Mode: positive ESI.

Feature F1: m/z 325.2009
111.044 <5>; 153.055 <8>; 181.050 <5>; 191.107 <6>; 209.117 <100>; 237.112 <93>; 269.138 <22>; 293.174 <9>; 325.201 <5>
Ion C18H29O5+, likely [M+H]+ of C18H28O5; structure open. Estimated probability 0.84. It comes off at 607 s.
Assigned peaks: 111.044: C6H7O2+; 153.055: C8H9O3+; 181.050: C9H9O4+; 191.107: C12H15O2+; 209.117: C12H17O3+; 237.112: C13H17O4+; 269.138: C14H21O5+; 293.174: C17H25O4+; 325.201: precursor

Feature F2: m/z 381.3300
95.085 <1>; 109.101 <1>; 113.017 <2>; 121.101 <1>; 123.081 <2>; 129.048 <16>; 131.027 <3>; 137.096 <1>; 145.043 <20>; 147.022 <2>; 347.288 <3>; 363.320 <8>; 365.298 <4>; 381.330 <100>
Neutral losses: H2O to 363.320. Low-mass fragments fit 123.081 C8H11O+, 121.101 C9H13+, 109.101 C8H13+, 95.085 C7H11+. No formula scored well. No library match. It comes off at 624 s.

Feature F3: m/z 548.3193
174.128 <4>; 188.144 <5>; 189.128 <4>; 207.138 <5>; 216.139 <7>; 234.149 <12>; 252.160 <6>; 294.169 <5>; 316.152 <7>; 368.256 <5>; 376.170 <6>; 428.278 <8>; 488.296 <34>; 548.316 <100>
Neutral losses: C6H12O6 to 368.256. Low-mass fragments fit 174.128 C12H16N+. No formula scored well. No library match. It comes off at 651 s.

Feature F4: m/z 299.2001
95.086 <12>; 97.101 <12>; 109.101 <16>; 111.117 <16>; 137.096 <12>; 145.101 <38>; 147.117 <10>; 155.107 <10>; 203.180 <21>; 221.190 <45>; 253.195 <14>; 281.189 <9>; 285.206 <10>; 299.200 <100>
Best ion formula, uncertain: C20H27O2+. Estimated probability 0.86. It comes off at 614 s.
Assigned peaks: 95.086: C7H11+; 97.101: C7H13+; 109.101: C8H13+; 111.117: C8H15+; 137.096: C9H13O+; 145.101: C11H13+; 147.117: C11H15+; 155.107: C9H15O2+; 203.180: C15H23+; 253.195: C19H25+; 299.200: precursor

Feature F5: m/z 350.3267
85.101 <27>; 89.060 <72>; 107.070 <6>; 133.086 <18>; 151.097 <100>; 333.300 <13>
[M+NH4]+ of C19H40O4; a weak lead is 2-[2-(2-tridecoxyethoxy)ethoxy]ethanol, CCCCCCCCCCCCCOCCOCCOCCO or something close to it. Likely class: Organooxygen compounds. Estimated probability 0.57. It comes off at 657 s.
Assigned peaks: 85.101: C6H13+; 107.070: C4H11O3+; 151.097: C6H15O4+; 333.300: C19H41O4+
Ranked candidates for C19H40O4 [M+NH4]+: 57% 2-[2-(2-tridecoxyethoxy)ethoxy]ethanol, CCCCCCCCCCCCCOCCOCCOCCO; 43% not listed

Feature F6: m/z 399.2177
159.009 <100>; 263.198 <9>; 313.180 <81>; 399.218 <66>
Best ion formula, uncertain: C19H36NaO5S+. Estimated probability 0.71. It comes off at 648 s.
Assigned peaks: 263.198: C15H28NaO2+; 313.180: C15H30NaO3S+; 399.218: precursor

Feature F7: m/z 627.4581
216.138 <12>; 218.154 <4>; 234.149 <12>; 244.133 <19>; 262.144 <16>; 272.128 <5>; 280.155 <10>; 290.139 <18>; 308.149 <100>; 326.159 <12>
Candidate ion formulas, none certain: C34H63N2O8+ (92% of fragment height). If C34H63N2O8+: assigned ions: 326.159 C16H24NO6+, 308.149 C16H22NO5+, 290.139 C16H20NO4+, 280.155 C15H22NO4+, 272.128 C16H18NO3+, 262.144 C15H20NO3+, 244.133 C15H18NO2+, 234.149 C14H20NO2+, 218.154 C14H20NO+, 216.138 C14H18NO+. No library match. It comes off at 675 s.

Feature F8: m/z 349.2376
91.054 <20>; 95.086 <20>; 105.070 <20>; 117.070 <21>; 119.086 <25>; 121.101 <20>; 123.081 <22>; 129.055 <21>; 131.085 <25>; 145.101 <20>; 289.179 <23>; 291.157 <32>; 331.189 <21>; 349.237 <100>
The ion is C21H33O4+. Estimated probability 1.00. It comes off at 563 s.
Assigned peaks: 91.054: C7H7+; 95.086: C7H11+; 105.070: C8H9+; 117.070: C9H9+; 119.086: C9H11+; 121.101: C9H13+; 123.081: C8H11O+; 129.055: C6H9O3+; 131.085: C10H11+; 145.101: C11H13+; 349.237: precursor

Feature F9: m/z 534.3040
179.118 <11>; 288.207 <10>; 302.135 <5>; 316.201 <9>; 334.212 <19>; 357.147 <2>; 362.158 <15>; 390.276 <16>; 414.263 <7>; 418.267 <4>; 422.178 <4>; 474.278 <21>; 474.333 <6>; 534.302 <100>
Best ion formula, uncertain: C27H45NNaO8+. Estimated probability 0.73. It comes off at 626 s.
Assigned peaks: 302.135: C14H22O7+•; 316.201: C18H29NaO3+•; 362.158: C17H25NNaO6+; 414.263: C23H37NNaO4+; 422.178: C19H29NNaO8+; 534.302: precursor

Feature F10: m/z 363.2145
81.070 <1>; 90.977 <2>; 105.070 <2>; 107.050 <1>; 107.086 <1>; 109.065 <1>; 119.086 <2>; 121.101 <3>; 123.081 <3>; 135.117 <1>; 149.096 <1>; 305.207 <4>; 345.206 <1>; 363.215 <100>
Ion C19H32NaO5+, likely [M+Na]+ of C19H32O5; structure open. This ion alone may not settle the call. Estimated probability 0.78. It comes off at 574 s.
Assigned peaks: 81.070: C6H9+; 105.070: C8H9+; 107.050: C7H7O+; 107.086: C8H11+; 109.065: C7H9O+; 119.086: C9H11+; 121.101: C9H13+; 123.081: C8H11O+; 135.117: C10H15+; 149.096: C10H13O+; 363.215: precursor

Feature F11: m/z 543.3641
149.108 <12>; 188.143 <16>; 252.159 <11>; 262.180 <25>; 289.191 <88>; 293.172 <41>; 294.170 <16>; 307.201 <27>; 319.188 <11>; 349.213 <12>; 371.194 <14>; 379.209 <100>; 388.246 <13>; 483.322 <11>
Best ion formula, uncertain: C28H51N2O8+. A better scan would help confirm this. Estimated probability 0.79. It comes off at 652 s.
Assigned peaks: 149.108: C9H13N2+; 188.143: C13H18N+; 252.159: C14H22NO3+; 262.180: C16H24NO2+; 289.191: C17H25N2O2+; 294.170: C16H24NO4+; 307.201: C17H27N2O3+; 319.188: C14H27N2O6+; 371.194: C18H29NO7+•; 379.209: C16H31N2O8+

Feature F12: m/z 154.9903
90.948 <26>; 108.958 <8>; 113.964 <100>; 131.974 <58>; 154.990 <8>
Likely iron adduct ion: FeC4H7N2O+. Estimated probability 0.92. It comes off at 574 s.

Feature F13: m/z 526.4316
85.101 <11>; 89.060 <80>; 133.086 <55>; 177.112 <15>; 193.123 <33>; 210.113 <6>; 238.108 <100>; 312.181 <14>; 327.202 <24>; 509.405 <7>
Ion C27H60NO8+, likely [M+NH4]+ of C27H56O8; structure open. Likely class: Organooxygen compounds. Estimated probability 0.98. It comes off at 663 s.
Assigned peaks: 85.101: C6H13+; 193.123: C12H17O2+; 210.113: C11H16NO3+; 327.202: C14H31O8+; 509.405: C27H57O8+
Ranked candidates for C27H56O8 [M+NH4]+: 41% CCCCCCCCCCCCCOCCOCCOCCOCCOCCOCCOCCO; 6% CC(C)CCCCCCCCCCOCCOCCOCCOCCOCCOCCOCCO; 53% not listed

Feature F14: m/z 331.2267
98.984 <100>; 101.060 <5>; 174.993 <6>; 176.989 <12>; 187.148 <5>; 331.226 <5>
The ion is C21H31O3+. A better scan would help confirm this. Some main peaks are unassigned, so the spectrum may be mixed. It comes off at 563 s.

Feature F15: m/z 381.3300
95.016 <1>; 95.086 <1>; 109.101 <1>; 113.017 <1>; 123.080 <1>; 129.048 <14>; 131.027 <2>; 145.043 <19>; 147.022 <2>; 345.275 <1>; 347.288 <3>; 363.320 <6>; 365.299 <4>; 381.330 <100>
Neutral losses: H2O to 363.320. Low-mass fragments fit 123.080 C8H11O+, 109.101 C8H13+, 95.086 C7H11+. No formula scored well. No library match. It comes off at 631 s.

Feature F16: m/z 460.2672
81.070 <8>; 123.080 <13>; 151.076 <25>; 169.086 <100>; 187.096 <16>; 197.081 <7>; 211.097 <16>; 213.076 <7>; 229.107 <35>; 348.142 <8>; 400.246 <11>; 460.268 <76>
Best ion formula, uncertain: C24H39NNaO6+. This ion alone may not settle the call. Estimated probability 0.55. It comes off at 638 s.
Assigned peaks: 81.070: C6H9+; 123.080: C8H11O+; 151.076: C9H11O2+; 169.086: C9H13O3+; 187.096: C9H15O4+; 197.081: C10H13O4+; 211.097: C11H15O4+; 213.076: C10H13O5+; 229.107: C11H17O5+; 348.142: C16H23NNaO6+; 400.246: C22H35NNaO4+; 460.268: precursor

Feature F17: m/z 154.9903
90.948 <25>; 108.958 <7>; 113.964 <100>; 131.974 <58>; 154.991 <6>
Likely iron adduct ion: FeC4H7N2O+. Estimated probability 0.92. It comes off at 566 s.

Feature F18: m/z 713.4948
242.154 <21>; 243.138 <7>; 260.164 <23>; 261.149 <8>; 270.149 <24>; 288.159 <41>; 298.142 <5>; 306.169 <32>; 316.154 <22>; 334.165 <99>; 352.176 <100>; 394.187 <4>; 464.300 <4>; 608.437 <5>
Candidate ion formulas, none certain: C38H69N2O10+ (97% of fragment height). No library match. It comes off at 673 s.

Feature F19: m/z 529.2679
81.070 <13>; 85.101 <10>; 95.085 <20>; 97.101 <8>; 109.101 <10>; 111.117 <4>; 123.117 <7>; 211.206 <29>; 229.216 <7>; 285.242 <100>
Likely the lipid SQMG 14:0 (C23H44O11S, [M+H]+). Estimated probability 0.83. It comes off at 575 s.
Assigned peaks: 81.070: C6H9+; 85.101: C6H13+; 95.085: C7H11+; 97.101: C7H13+; 109.101: C8H13+; 111.117: C8H15+; 123.117: C9H15+; 211.206: C14H27O+; 229.216: C14H29O2+; 285.242: C17H33O3+

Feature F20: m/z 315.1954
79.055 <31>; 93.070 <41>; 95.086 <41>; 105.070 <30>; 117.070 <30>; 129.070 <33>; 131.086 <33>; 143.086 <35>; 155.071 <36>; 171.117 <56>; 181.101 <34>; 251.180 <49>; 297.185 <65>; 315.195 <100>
Neutral losses: H2O to 297.185, CH2O2 + H2O to 251.180. Low-mass fragments fit 171.117 C13H15+, 155.071 C8H11O3+, 143.086 C11H11+, 131.086 C10H11+, 129.070 C10H9+, 117.070 C9H9+, 105.070 C8H9+, 95.086 C7H11+, 93.070 C7H9+, 79.055 C6H7+. No formula scored well. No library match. It comes off at 615 s.

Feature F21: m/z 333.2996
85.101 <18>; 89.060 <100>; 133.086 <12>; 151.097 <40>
[M+H]+ of C19H40O4; a weak lead is 2-[2-(2-tridecoxyethoxy)ethoxy]ethanol, CCCCCCCCCCCCCOCCOCCOCCO or something close to it. Likely class: Organooxygen compounds. Estimated probability 0.62. It comes off at 665 s.
Assigned peaks: 85.101: C6H13+; 151.097: C6H15O4+
Ranked candidates for C19H40O4 [M+H]+: 62% 2-[2-(2-tridecoxyethoxy)ethoxy]ethanol, CCCCCCCCCCCCCOCCOCCOCCO; 4% 2-[2-[2-(11-methyldodecoxy)ethoxy]ethoxy]ethanol, CC(C)CCCCCCCCCCOCCOCCOCCO; 34% not listed

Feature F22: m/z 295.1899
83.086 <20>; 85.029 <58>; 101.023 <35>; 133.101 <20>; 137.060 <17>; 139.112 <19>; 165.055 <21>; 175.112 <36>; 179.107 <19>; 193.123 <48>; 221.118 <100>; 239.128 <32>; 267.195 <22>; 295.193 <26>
Ion C17H27O4+, likely [M+H]+ of C17H26O4; structure open. Estimated probability 0.84. It comes off at 583 s.
Assigned peaks: 83.086: C6H11+; 85.029: C4H5O2+; 101.023: C4H5O3+; 133.101: C10H13+; 137.060: C8H9O2+; 139.112: C9H15O+; 165.055: C9H9O3+; 175.112: C12H15O+; 179.107: C11H15O2+; 193.123: C12H17O2+; 221.118: C13H17O3+; 239.128: C13H19O4+; 267.195: C16H27O3+; 295.193: precursor

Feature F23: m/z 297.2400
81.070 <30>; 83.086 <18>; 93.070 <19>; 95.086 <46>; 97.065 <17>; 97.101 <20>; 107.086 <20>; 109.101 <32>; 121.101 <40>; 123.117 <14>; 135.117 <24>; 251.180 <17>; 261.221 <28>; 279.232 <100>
Low-mass fragments fit 97.101 C7H13+, 97.065 C6H9O+, 95.086 C7H11+, 93.070 C7H9+, 83.086 C6H11+, 81.070 C6H9+. No formula scored well. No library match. It comes off at 632 s.

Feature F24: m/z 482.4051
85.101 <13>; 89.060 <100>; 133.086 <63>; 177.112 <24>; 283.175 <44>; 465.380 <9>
Ion C25H56NO7+, likely [M+NH4]+ of C25H52O7; structure open. Likely class: Organooxygen compounds. Estimated probability 0.88. It comes off at 664 s.
Assigned peaks: 85.101: C6H13+; 283.175: C12H27O7+; 465.380: C25H53O7+
Ranked candidates for C25H52O7 [M+NH4]+: 27% CCCCCCCCCCCCCOCCOCCOCCOCCOCCOCCO; 8% CCCCCCCCCCCC(C)OCCOCCOCCOCCOCCOCCO (in silico); 65% not listed

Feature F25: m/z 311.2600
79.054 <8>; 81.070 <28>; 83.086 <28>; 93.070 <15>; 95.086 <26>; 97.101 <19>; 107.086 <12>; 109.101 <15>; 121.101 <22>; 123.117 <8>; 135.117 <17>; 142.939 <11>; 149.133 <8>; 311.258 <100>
Low-mass fragments fit 149.133 C11H17+, 135.117 C10H15+, 123.117 C9H15+, 121.101 C9H13+, 109.101 C8H13+, 107.086 C8H11+, 97.101 C7H13+, 95.086 C7H11+, 93.070 C7H9+, 83.086 C6H11+, 81.070 C6H9+, 79.054 C6H7+. No formula scored well. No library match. It comes off at 593 s.

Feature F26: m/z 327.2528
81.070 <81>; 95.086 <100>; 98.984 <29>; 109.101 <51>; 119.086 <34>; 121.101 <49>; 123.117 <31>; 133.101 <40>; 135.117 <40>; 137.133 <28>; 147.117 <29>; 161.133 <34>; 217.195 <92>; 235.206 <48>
A weak lead: MG 16:2, C19H34O4, [M+H]+. Estimated probability 0.68. It comes off at 595 s.
Assigned peaks: 81.070: C6H9+; 95.086: C7H11+; 109.101: C8H13+; 119.086: C9H11+; 121.101: C9H13+; 123.117: C9H15+; 133.101: C10H13+; 135.117: C10H15+; 137.133: C10H17+; 147.117: C11H15+; 161.133: C12H17+; 217.195: C16H25+; 235.206: C16H27O+

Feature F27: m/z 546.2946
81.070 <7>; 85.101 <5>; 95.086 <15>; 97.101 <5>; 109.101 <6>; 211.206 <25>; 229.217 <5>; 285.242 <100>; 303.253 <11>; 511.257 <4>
A weak lead: SQMG 14:0, C23H44O11S, [M+NH4]+. Estimated probability 0.67. It comes off at 575 s.
Assigned peaks: 81.070: C6H9+; 85.101: C6H13+; 95.086: C7H11+; 97.101: C7H13+; 109.101: C8H13+; 211.206: C14H27O+; 229.217: C14H29O2+; 285.242: C17H33O3+; 303.253: C17H35O4+; 511.257: C23H43O10S+

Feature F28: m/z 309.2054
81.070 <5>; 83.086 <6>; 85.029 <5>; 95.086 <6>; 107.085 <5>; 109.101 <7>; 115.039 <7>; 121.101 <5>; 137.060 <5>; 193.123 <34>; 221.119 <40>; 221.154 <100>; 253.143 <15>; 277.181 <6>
Ion C18H29O4+, likely [M+H]+ of C18H28O4; structure open. Estimated probability 0.83. It comes off at 633 s.
Assigned peaks: 81.070: C6H9+; 83.086: C6H11+; 85.029: C4H5O2+; 95.086: C7H11+; 107.085: C8H11+; 109.101: C8H13+; 115.039: C5H7O3+; 121.101: C9H13+; 137.060: C8H9O2+; 193.123: C12H17O2+; 221.154: C14H21O2+; 253.143: C14H21O4+; 277.181: C17H25O3+

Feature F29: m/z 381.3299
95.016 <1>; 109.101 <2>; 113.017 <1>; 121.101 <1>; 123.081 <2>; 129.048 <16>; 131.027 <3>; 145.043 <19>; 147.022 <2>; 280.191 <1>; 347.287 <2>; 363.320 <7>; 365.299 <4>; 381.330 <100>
Neutral losses: H2O to 363.320. Low-mass fragments fit 123.081 C8H11O+, 121.101 C9H13+, 109.101 C8H13+. No formula scored well. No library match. It comes off at 610 s.

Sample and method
Source: Pseudo-nitzschia multiseries
MS platform: Q-Exactive
Study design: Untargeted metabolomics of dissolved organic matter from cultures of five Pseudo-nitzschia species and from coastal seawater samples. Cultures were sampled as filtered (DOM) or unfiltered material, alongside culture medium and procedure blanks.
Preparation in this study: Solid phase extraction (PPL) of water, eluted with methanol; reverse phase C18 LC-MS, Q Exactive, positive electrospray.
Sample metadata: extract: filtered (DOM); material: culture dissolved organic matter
Dataset: Pseudonitzschia Metabolomes
Keywords: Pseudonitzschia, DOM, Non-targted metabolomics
